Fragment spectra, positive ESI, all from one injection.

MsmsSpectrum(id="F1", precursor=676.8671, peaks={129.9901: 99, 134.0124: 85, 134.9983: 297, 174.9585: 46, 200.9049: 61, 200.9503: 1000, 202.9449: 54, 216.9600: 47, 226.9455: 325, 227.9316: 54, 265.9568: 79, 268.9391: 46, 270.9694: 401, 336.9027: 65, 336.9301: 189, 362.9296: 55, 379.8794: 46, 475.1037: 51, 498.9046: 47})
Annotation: Likely inorganic or metal-containing ion. Retention time: 673 s.

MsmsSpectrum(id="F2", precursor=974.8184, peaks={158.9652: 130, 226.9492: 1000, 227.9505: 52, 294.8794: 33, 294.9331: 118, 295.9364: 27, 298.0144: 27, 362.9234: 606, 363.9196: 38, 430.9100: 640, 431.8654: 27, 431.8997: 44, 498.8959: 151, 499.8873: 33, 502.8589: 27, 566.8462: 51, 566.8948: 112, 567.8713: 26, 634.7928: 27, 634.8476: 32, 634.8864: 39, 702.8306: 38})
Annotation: Tentative composition C63H108NO6+. A better scan would help confirm this. Much of the strong signal is not assigned to this ion. Retention time: 678 s.

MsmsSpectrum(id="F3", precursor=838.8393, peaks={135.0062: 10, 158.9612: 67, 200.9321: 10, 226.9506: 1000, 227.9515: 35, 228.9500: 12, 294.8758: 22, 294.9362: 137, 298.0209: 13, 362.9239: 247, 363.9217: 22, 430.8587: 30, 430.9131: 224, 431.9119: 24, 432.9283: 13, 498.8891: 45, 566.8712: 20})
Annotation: Likely salt cluster ion: C12H8O20F6Na11+. Retention time: 678 s.

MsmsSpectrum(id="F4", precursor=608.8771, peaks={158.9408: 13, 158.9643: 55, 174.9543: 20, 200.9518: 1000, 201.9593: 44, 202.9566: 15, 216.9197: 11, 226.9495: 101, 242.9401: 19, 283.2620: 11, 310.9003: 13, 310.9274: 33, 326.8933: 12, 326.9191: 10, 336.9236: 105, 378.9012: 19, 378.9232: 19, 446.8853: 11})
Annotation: Likely inorganic or metal-containing ion. Retention time: 734 s.

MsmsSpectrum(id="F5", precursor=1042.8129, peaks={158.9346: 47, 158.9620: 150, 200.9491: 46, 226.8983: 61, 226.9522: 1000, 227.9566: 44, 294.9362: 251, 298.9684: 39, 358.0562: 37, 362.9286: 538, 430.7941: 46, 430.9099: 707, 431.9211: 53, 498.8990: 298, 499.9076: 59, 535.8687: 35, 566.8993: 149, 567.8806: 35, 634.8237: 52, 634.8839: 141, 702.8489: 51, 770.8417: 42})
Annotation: Likely salt cluster ion: C15H11O26F6Na14+. Retention time: 681 s.

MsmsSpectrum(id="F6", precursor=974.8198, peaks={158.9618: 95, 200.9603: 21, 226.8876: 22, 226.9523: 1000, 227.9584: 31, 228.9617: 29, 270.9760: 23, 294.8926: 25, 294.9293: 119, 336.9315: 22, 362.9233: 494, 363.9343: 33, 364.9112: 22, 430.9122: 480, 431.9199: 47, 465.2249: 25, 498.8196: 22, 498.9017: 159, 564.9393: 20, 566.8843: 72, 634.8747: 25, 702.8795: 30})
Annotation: Likely salt cluster ion: C14H14O28Na15+. Retention time: 707 s.

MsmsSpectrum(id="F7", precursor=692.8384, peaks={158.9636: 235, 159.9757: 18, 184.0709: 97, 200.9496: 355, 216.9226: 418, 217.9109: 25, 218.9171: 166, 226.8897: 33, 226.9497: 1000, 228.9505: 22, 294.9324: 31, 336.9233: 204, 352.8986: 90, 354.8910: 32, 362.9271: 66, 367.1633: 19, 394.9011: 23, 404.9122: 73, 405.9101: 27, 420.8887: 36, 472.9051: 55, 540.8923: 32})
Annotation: Likely inorganic or metal-containing ion. Retention time: 734 s.

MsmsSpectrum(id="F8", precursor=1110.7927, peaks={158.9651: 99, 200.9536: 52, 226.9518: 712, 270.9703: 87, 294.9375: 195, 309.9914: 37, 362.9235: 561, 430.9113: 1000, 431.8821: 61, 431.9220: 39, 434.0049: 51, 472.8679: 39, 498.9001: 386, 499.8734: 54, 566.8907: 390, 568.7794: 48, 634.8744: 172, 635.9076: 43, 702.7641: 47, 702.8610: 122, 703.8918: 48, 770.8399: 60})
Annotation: Likely salt cluster ion: C16H12O28F6Na15+. Retention time: 712 s.

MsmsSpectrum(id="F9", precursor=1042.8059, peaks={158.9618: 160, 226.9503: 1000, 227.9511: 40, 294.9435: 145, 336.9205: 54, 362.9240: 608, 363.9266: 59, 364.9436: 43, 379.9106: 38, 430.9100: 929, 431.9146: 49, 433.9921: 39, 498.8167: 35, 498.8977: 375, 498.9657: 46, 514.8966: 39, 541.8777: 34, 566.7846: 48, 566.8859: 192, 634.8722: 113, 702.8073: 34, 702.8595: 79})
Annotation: Likely salt cluster ion: C15H13O28F3Na15+. Retention time: 712 s.

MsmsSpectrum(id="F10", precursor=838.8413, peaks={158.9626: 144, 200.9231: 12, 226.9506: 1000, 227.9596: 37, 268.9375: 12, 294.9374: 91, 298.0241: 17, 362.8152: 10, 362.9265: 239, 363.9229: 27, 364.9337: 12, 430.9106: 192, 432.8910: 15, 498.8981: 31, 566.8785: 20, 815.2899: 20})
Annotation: Likely salt cluster ion: C12H8O20F6Na11+. Retention time: 709 s.

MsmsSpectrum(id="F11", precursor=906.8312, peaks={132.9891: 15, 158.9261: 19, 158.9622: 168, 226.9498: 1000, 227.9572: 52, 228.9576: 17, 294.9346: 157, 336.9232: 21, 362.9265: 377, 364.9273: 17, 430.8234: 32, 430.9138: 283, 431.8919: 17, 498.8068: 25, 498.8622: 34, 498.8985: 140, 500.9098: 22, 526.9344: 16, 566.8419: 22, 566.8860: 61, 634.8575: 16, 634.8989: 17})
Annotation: Likely salt cluster ion: C13H13O26Na14+. A better scan would help confirm this. Retention time: 725 s.

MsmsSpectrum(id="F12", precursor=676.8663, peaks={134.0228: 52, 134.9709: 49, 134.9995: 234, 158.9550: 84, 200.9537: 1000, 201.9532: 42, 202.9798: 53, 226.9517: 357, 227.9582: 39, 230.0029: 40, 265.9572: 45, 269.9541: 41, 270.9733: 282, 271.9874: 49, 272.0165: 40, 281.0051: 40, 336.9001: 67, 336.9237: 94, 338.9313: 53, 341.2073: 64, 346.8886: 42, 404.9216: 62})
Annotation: Likely inorganic or metal-containing ion. Retention time: 723 s.

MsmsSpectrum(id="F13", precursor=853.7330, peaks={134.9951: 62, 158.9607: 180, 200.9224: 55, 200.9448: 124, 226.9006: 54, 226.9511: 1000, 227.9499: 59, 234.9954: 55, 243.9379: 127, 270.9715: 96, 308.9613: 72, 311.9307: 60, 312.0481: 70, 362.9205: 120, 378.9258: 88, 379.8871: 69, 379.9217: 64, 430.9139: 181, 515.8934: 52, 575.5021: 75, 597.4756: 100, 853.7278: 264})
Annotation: Tentative composition C55H97O6+. A better scan would help confirm this. Much of the strong signal is not assigned to this ion. Retention time: 722 s.

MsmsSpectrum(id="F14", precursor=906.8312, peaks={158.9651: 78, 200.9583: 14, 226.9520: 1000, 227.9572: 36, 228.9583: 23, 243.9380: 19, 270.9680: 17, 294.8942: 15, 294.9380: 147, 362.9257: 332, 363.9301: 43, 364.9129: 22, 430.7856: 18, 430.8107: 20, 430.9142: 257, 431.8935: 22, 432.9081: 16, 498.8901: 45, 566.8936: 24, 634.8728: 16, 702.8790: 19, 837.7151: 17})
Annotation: Likely salt cluster ion: C13H13O26Na14+. A better scan would help confirm this. Retention time: 695 s.

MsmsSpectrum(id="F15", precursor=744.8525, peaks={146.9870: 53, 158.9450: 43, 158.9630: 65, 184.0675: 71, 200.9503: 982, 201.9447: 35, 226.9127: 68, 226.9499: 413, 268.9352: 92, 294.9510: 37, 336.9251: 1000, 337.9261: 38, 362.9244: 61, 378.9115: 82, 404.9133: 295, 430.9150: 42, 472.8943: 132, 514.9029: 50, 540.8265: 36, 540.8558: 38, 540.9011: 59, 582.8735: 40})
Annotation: Likely salt cluster ion: C8H13O22PNa11+. Retention time: 739 s.

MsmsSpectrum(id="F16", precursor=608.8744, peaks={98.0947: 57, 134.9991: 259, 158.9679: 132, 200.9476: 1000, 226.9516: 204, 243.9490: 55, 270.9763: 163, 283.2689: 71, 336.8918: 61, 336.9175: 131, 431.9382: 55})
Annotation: Likely inorganic or metal-containing ion. Retention time: 708 s.

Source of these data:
Source given for the study: animalia
Instrument: maXis
Preparation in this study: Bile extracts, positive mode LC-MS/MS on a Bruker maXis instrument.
Method: positive mode LC-MS/MS, maXis
Material: bile
Data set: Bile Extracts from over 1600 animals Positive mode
Keywords: Bile Acids, Animals, Bile Salts
